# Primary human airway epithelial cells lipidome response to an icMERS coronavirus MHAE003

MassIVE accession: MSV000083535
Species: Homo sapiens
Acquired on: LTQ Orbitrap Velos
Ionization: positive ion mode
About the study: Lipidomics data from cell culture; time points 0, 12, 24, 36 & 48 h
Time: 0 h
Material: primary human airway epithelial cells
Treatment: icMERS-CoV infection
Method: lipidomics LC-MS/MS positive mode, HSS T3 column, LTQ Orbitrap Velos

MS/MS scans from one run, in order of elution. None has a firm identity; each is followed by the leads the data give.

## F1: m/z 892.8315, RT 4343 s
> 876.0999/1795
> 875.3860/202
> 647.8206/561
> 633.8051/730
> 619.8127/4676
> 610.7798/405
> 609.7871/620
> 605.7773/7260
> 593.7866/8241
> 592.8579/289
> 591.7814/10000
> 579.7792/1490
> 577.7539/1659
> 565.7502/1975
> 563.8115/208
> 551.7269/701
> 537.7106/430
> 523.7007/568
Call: The ion is C56H110NO6+. This scan alone may not settle the call.

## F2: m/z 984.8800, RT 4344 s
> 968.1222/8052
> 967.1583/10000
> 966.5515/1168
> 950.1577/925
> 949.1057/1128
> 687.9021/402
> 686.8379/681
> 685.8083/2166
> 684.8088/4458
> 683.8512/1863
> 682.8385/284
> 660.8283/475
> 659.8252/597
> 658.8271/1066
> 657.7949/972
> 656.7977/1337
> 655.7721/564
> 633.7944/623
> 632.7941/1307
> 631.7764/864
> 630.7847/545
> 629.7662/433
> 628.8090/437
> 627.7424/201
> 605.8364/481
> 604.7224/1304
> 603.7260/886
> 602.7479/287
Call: Ion formula probably C63H116NO6+. What was isolated is the M+2 isotope of that ion.

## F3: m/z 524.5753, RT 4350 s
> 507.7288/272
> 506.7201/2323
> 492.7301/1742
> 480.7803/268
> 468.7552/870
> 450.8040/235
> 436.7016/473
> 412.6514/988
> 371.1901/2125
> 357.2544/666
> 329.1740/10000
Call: The ion is C35H74NO+. This scan alone may not settle the call.
